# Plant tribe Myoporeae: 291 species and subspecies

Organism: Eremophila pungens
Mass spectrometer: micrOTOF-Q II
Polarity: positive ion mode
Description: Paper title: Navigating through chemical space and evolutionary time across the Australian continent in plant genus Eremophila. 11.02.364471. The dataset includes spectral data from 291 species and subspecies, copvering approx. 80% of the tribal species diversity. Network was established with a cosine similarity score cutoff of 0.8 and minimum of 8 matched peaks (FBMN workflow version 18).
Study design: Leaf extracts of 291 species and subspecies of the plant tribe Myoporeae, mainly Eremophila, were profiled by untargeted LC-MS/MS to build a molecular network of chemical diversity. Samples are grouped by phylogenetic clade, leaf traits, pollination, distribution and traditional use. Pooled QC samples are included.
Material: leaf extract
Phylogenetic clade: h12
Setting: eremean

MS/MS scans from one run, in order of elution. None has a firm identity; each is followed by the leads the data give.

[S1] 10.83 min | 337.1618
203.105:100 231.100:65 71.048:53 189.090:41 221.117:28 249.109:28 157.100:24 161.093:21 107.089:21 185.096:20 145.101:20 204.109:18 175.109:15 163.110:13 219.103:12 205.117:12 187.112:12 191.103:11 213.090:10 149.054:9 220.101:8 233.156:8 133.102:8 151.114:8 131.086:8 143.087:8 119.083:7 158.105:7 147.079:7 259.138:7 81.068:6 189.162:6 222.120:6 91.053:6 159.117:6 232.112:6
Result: Losses from the precursor: C6H10O4 to 191.103, C6H10O5 to 175.109, C6H12O6 to 157.100. Best ion formula, uncertain: C16H26NaO6+. The call may need more than this one scan. Estimated probability 0.55.

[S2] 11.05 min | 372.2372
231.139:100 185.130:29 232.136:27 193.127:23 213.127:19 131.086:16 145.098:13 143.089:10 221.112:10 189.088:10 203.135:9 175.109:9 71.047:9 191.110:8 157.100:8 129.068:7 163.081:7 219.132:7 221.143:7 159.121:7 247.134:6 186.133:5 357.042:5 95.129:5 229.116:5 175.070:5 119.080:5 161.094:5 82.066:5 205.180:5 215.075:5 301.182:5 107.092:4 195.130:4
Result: Composition C19H34NO6+; not identified further. Much of the strong signal is not assigned to this ion.

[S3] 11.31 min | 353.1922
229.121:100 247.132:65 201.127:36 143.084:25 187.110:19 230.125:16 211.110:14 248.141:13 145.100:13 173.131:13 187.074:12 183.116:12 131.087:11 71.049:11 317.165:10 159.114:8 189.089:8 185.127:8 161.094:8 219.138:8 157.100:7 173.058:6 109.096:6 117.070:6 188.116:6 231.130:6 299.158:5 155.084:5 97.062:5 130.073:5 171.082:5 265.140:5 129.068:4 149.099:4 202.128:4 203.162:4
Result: Losses from the precursor: C6H12O6 to 173.131. C19H29O6+; most likely C19H28O6 as [M+H]+. No structure assigned. Estimated probability 0.76.

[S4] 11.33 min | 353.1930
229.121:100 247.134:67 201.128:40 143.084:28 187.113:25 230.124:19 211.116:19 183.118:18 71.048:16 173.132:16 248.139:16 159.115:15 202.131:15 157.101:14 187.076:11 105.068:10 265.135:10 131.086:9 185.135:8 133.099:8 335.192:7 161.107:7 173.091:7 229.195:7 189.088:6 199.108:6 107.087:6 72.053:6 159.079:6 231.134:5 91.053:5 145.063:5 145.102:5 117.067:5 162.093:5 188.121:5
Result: Losses from the precursor: C6H12O6 to 173.132. Assigned ions: 247.134 C15H19O3+, 201.128 C14H17O+, 187.113 C13H15O+, 143.084 C11H11+. C19H29O6+; most likely C19H28O6 as [M+H]+. No structure assigned. Estimated probability 0.75.

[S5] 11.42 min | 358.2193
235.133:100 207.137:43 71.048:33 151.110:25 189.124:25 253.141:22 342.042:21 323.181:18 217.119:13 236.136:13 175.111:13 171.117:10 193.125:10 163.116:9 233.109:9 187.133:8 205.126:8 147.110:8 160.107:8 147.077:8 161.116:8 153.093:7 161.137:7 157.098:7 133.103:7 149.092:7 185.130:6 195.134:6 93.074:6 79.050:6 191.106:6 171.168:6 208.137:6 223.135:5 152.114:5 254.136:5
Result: Losses from the precursor: H2O + NH3 to 323.181. Best ion formula, uncertain: C18H32NO6+. A better scan would help confirm this. Much of the strong signal is not assigned to this ion.

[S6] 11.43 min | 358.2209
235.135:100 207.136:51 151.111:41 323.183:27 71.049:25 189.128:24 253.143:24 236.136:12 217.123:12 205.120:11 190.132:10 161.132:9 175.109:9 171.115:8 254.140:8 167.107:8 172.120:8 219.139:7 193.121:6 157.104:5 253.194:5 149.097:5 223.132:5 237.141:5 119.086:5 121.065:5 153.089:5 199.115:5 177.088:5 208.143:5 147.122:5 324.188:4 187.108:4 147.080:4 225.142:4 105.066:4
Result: Losses from the precursor: H2O + NH3 to 323.183. Best ion formula, uncertain: C18H32NO6+. Estimated probability 0.80.

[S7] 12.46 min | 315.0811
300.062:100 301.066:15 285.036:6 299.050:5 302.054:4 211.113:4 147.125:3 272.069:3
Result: Reads as metal adduct ion. Estimated probability 0.62.

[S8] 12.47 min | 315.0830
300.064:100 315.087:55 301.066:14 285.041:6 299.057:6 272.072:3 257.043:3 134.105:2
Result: Reads as metal adduct ion. Estimated probability 0.62.

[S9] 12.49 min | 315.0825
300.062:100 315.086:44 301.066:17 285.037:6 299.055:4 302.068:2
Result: Reads as metal adduct ion. Estimated probability 0.62.

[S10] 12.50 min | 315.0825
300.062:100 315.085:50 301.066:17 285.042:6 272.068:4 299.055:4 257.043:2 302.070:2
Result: Reads as metal adduct ion. Estimated probability 0.62.

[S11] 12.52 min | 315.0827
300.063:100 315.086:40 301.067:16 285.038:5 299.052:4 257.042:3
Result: Reads as metal adduct ion. Estimated probability 0.62.

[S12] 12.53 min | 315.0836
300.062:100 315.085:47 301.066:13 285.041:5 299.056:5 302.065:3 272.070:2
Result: Reads as metal adduct ion. Estimated probability 0.62.

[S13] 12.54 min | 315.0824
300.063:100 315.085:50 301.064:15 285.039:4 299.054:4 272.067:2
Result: Reads as metal adduct ion. Estimated probability 0.62.

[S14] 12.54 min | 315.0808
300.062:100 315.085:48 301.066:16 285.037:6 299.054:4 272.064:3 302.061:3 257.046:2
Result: Reads as metal adduct ion. Estimated probability 0.62.

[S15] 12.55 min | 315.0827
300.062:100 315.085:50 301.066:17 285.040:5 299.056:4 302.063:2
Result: Reads as metal adduct ion. Estimated probability 0.62.
